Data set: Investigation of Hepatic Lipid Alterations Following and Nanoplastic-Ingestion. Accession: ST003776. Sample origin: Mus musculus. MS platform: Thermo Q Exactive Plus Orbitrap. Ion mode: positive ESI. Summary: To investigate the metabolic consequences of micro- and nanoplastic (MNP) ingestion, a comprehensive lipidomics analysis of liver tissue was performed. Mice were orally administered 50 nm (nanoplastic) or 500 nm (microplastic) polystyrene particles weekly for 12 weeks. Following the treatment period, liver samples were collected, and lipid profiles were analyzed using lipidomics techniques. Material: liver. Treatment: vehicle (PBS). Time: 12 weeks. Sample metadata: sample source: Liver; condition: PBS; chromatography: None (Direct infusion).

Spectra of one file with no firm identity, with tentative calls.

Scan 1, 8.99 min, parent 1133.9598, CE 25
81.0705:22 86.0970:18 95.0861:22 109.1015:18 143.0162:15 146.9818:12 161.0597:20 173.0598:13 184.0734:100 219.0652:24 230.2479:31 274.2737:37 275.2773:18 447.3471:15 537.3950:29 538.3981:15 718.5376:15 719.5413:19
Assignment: Small ions: 109.1015 C8H13+, 95.0861 C7H11+, 86.0970 C5H12N+, 81.0705 C6H9+.

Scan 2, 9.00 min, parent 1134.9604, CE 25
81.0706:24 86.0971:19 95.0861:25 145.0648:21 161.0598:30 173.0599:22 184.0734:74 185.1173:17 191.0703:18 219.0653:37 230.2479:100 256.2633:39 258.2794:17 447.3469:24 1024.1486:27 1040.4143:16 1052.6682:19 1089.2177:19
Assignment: Small ions: 95.0861 C7H11+, 86.0971 C5H12N+, 81.0706 C6H9+.

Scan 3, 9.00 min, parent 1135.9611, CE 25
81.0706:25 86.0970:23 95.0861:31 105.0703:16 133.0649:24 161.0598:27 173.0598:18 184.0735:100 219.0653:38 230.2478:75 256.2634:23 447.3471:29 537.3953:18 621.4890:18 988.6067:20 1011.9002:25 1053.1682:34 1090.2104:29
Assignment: Small ions: 105.0703 C8H9+, 95.0861 C7H11+, 86.0970 C5H12N+, 81.0706 C6H9+.

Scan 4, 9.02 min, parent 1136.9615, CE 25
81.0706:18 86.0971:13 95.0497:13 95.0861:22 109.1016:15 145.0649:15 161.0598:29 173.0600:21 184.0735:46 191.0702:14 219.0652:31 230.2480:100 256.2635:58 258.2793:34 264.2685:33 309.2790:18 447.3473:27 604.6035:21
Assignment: Small ions: 109.1016 C8H13+, 95.0861 C7H11+, 95.0497 C6H7O+, 86.0971 C5H12N+, 81.0706 C6H9+.

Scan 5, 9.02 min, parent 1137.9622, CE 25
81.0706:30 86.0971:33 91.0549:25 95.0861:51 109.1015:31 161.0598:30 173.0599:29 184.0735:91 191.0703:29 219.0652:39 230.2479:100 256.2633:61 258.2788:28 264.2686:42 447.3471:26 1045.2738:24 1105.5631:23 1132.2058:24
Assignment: Small ions: 109.1015 C8H13+, 95.0861 C7H11+, 91.0549 C7H7+, 86.0971 C5H12N+, 81.0706 C6H9+.

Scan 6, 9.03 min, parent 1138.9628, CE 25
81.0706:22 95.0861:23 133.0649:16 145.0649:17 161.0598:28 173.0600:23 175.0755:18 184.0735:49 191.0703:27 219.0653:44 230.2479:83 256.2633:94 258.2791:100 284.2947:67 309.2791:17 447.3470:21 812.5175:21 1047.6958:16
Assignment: Small ions: 95.0861 C7H11+, 81.0706 C6H9+.

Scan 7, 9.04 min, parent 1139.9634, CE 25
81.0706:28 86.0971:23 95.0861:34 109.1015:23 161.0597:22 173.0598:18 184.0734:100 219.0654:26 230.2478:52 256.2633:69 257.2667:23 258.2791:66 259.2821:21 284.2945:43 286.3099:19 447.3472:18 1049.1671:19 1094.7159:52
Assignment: Small ions: 109.1015 C8H13+, 95.0861 C7H11+, 86.0971 C5H12N+, 81.0706 C6H9+.

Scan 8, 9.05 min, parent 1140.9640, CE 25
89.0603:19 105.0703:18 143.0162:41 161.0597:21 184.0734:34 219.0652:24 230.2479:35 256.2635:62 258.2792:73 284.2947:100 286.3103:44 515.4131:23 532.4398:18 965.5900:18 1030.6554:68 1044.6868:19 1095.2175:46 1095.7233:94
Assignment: Small ions: 105.0703 C8H9+, 89.0603 C4H9O2+.

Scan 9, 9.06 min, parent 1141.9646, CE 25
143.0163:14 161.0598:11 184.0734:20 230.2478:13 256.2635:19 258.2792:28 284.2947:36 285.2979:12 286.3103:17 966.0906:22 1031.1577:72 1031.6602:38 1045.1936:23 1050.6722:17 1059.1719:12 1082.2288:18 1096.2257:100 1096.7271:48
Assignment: No confident match or formula.

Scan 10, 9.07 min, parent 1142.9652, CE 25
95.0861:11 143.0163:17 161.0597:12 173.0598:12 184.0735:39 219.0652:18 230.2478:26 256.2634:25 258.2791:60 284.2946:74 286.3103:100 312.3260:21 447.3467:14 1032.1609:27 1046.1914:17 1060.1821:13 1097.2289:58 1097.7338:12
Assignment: Small ions: 95.0861 C7H11+.

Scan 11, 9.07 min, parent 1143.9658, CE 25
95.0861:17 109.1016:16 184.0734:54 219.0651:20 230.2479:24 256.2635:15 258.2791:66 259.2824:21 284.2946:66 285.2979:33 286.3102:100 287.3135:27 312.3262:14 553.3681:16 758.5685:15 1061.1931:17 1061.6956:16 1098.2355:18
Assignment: Small ions: 109.1016 C8H13+, 95.0861 C7H11+.

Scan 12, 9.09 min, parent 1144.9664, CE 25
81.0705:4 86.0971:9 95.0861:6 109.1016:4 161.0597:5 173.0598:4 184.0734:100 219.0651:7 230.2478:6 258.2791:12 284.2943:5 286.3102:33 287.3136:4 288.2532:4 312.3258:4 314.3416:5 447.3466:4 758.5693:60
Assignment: Small ions: 95.0861 C7H11+, 86.0971 C5H12N+.

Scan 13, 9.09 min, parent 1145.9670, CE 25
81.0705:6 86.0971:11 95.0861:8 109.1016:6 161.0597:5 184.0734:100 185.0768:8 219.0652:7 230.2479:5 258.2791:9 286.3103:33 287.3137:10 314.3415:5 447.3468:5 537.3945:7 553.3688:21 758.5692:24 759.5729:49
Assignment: Small ions: 109.1016 C8H13+, 95.0861 C7H11+, 86.0971 C5H12N+, 81.0705 C6H9+.

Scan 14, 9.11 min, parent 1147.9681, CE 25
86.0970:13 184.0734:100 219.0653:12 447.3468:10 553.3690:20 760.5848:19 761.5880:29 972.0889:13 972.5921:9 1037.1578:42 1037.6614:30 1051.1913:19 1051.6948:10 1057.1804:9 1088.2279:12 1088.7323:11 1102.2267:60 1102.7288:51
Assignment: Small ions: 86.0970 C5H12N+.

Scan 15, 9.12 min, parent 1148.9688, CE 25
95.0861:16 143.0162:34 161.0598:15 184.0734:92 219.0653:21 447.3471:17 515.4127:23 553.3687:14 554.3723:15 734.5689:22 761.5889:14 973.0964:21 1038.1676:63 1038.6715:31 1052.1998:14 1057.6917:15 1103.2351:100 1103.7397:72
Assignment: Small ions: 95.0861 C7H11+.

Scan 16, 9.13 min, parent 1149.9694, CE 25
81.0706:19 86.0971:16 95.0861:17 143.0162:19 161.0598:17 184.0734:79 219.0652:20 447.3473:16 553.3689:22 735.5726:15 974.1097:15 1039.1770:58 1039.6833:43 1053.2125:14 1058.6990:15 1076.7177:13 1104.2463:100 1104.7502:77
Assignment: Small ions: 95.0861 C7H11+, 86.0971 C5H12N+, 81.0706 C6H9+.

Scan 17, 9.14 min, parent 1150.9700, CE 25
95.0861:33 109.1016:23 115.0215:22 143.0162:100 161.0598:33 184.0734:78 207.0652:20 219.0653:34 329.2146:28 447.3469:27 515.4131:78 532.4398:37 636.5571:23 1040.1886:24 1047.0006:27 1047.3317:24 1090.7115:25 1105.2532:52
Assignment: Small ions: 109.1016 C8H13+, 95.0861 C7H11+.

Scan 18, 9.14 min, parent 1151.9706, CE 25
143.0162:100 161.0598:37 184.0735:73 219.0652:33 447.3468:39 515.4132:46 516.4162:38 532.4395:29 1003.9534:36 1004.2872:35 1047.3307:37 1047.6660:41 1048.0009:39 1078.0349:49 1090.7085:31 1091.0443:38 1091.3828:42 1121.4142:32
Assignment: Unassigned.

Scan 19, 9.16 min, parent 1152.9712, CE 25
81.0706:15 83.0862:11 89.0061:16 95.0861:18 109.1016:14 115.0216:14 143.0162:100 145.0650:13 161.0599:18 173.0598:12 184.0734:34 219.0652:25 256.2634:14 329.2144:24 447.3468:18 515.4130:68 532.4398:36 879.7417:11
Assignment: Small ions: 109.1016 C8H13+, 95.0861 C7H11+, 83.0862 C6H11+, 81.0706 C6H9+.

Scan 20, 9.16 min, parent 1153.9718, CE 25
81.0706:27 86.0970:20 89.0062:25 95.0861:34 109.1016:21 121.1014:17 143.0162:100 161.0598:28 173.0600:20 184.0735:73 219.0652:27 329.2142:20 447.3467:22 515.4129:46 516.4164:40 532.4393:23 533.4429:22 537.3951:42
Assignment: Small ions: 109.1016 C8H13+, 95.0861 C7H11+, 86.0970 C5H12N+, 81.0706 C6H9+.

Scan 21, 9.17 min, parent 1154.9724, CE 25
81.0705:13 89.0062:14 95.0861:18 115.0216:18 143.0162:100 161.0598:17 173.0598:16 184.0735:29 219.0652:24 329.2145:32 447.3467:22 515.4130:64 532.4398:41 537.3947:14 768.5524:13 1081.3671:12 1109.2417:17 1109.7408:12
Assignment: Small ions: 95.0861 C7H11+, 81.0705 C6H9+.

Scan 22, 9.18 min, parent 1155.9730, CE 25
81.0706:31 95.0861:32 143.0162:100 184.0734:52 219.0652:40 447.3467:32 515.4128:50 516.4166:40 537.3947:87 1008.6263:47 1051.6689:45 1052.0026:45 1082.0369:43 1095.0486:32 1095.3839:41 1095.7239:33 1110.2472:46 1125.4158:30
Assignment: Small ions: 95.0861 C7H11+, 81.0706 C6H9+.

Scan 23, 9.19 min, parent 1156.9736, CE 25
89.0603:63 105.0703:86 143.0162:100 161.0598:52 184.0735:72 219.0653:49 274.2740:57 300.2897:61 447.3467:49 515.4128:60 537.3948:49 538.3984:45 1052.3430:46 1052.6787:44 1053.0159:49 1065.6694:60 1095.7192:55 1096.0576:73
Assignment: Small ions: 105.0703 C8H9+, 89.0603 C4H9O2+.

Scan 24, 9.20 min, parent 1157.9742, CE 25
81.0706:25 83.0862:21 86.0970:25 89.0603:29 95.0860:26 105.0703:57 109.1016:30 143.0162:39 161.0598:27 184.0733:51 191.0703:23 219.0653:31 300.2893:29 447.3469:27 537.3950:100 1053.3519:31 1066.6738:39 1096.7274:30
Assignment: Small ions: 109.1016 C8H13+, 105.0703 C8H9+, 95.0860 C7H11+, 89.0603 C4H9O2+, 86.0970 C5H12N+, 83.0862 C6H11+, 81.0706 C6H9+.

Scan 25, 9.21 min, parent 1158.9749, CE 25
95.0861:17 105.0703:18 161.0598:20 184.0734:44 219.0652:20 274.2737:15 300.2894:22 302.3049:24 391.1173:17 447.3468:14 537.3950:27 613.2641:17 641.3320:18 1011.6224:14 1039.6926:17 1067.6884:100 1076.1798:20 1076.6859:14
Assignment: Small ions: 105.0703 C8H9+, 95.0861 C7H11+.
